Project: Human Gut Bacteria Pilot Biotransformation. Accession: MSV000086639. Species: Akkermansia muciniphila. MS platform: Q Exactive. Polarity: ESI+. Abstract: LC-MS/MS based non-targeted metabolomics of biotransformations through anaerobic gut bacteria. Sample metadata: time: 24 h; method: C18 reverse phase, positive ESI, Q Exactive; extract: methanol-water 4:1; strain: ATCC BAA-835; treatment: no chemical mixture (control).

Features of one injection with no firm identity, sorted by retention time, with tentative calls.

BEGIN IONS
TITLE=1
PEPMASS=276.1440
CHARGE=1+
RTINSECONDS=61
60.0453 21 C2H6NO+
84.0816 16 C5H10N+ loss of C6H9N4NaO2
86.0972 100 C5H12N+ loss of C6H7N4NaO2
88.0401 21 C3H6NO2+ loss of C8H13N4Na
117.0664 21 C4H9N2O2+ loss of C7H10N3Na
132.1024 57 C6H14NO2+ loss of C5H5N4Na
145.0612 20 C6H8N3Na+•
173.1290 54 C8H17N2O2+ loss of C3H2N3Na
189.1239 17
212.1285 25 C9H16N4O2+•
230.1393 70 C10H17N5Na+ loss of CH2O2
258.1341 65 C11H17N5NaO+ loss of H2O
259.1448 49
276.1443 37 C11H19N5NaO2+ (precursor)
END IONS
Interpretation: Likely formula C11H19N5O2 ([M+Na]+, ion C11H19N5NaO2+). Class: Carboxylic acids and derivatives. Another ion of the same compound would help confirm this.

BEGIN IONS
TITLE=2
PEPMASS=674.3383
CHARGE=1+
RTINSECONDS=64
70.0660 45 C4H8N+
72.0817 8 C4H10N+
84.0816 100 C5H10N+
86.0972 10 C5H12N+
101.1081 6 C5H13N2+
110.0722 5 C5H8N3+
127.0872 6 C6H11N2O+
129.1028 33 C6H13N2O+
187.1084 9 C8H15N2O3+
203.1033 18 C8H15N2O4+
205.0981 9 C11H13N2O2+
235.1087 6 C12H15N2O3+
240.1348 7 C11H18N3O3+
258.1441 9
END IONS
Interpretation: Likely formula C28H47N7O12 ([M+H]+, ion C28H48N7O12+). A better scan would help confirm this.

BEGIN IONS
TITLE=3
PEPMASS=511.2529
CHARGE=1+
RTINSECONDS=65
70.0660 77 C4H8N+
86.0609 9 C4H8NO+
127.0872 100 C6H11N2O+
143.0820 2
155.0820 39 C7H11N2O2+
171.0770 5 C7H11N2O3+
187.1084 33 C8H15N2O3+
228.0983 3
244.1298 3
250.1192 5 C12H16N3O3+
268.1300 6 C12H18N3O4+
325.1518 7 C14H21N4O5+ loss of C8H14N2O3
357.1779 9 C15H25N4O6+ loss of C7H10N2O2
511.2527 5 C22H35N6O8+ (precursor)
END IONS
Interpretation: Tentatively CC(NC(=O)C1CCCN1C(=O)CNC(=O)C1CC(O)CN1C(=O)C1CCCN1C(=O)CN)C(=O)O or a related isomer (C22H34N6O8, [M+H]+). Class: Polypeptides.
Candidates for C22H34N6O8 [M+H]+, with the chance of each: CC(NC(=O)C1CCCN1C(=O)CNC(=O)C1CC(O)CN1C(=O)C1CCCN1C(=O)CN)C(=O)O, p=65% | other, p=35%

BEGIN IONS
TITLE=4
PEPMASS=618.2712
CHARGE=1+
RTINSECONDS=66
70.0661 76 C4H8N+
84.0453 9 C4H6NO+
84.0817 33 C5H10N+
86.0611 8 C4H8NO+
86.0973 18 C5H12N+
102.0558 21 C4H8NO2+
127.0872 27 C6H11N2O+
129.1028 34 C6H13N2O+
145.0616 11 C5H9N2O3+
155.0821 25 C7H11N2O2+
187.1083 100 C8H15N2O3+
244.0934 7 C9H14N3O5+
244.1300 26 C10H18N3O4+
345.1781 8
END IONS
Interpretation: Ion formula probably C24H40N7O12+.

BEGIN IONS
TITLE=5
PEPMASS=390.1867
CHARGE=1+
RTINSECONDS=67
70.0661 3
84.0452 20 C4H6NO+
84.0816 3
86.0972 100 C5H12N+
102.0556 20 C4H8NO2+
129.1028 4 C6H13N2O+
130.0504 13 C5H8NO3+
148.0609 24 C5H10NO4+
197.1291 12 C10H17N2O2+ loss of C6H11NO6
215.1397 56 C10H19N2O3+ loss of C6H9NO5
241.0824 9 C10H13N2O5+ loss of C6H15NO3
243.1346 32 C11H19N2O4+ loss of C5H9NO4
259.0931 17 C10H15N2O6+ loss of C6H13NO2
277.1037 3
END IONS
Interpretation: Tentatively Leu-Glu-Glu, CC(C)CC(N)C(=O)NC(CCC(=O)O)C(=O)NC(CCC(=O)O)C(=O)O or a related isomer (C16H27N3O8, [M+H]+). Class: Polypeptides.
Candidates for C16H27N3O8 [M+H]+, with the chance of each: Leu-Glu-Glu, CC(C)CC(N)C(=O)NC(CCC(=O)O)C(=O)NC(CCC(=O)O)C(=O)O, p=40% | Ile-Glu-Glu, CCC(C)C(N)C(=O)NC(CCC(=O)O)C(=O)NC(CCC(=O)O)C(=O)O, p=6% | other, p=54%

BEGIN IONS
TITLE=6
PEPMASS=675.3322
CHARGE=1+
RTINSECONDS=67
60.0566 14
70.0660 100 C4H8N+
84.0451 12 C4H6NO+
86.0972 22 C5H12N+
102.0556 9 C4H8NO2+
112.0876 50 C5H10N3+
115.0871 12 C5H11N2O+
140.0821 18 C6H10N3O+
157.1089 13 C6H13N4O+
199.1086 17 C9H15N2O3+
215.1397 15 C10H19N2O3+
227.1035 14 C10H15N2O4+
241.1302 89 C10H17N4O3+
269.1249 20
END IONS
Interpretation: Tentatively CC(C)CC(NC(=O)C(CCC(=O)O)NC(=O)C(N)CCCN=C(N)N)C(=O)NC(CCC(=O)O)C(=O)NC(CCC(=O)O)C(=O)O or a related isomer (C27H46N8O12, [M+H]+). Class: Polypeptides.

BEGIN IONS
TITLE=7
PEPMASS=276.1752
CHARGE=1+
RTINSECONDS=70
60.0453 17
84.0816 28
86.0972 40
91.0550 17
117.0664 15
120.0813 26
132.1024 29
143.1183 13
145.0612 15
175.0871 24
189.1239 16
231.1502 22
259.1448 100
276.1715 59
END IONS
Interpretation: By mass alone: 143.1183 C7H15N2O+, 132.1024 C6H14NO2+, 120.0813 C8H10N+, 117.0664 C4H9N2O2+, 91.0550 C7H7+, 86.0972 C5H12N+, 84.0816 C5H10N+. Possible markers: 120.0813 (phenylalanine immonium), 91.0550 (benzyl or tropylium), 86.0972 (leucine or isoleucine immonium).

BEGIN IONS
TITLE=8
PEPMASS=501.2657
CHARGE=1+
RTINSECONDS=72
70.0660 98 C4H8N+
72.0817 26 C4H10N+
86.0608 21 C4H8NO+
86.0972 73 C5H12N+
87.0561 23 C3H7N2O+
143.0819 16 C6H11N2O2+
157.1340 61 C8H17N2O+
171.0769 51 C7H11N2O3+
185.1290 26 C9H17N2O2+
187.1084 27 C8H15N2O3+
203.1032 100 C8H15N2O4+
299.1725 19
317.1463 19 C12H21N4O6+ loss of C9H16N2O2
373.2092 18 C16H29N4O6+ loss of C5H8N2O2
END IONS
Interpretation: Likely formula C21H36N6O8 ([M+H]+, ion C21H37N6O8+). Class: Polypeptides. A better scan would help confirm this.
Candidates for C21H36N6O8 [M+H]+, with the chance of each: CC(C)CC(NC(=O)C(C)N)C(=O)NC(CC(N)=O)C(=O)N1CCCC1C(=O)NC(CO)C(=O)O (in silico), p=13% | CC(C)CC(NC(=O)C(C)N)C(=O)NC(CC(N)=O)C(=O)NC(CO)C(=O)N1CCCC1C(=O)O, p=3% | other, p=84%
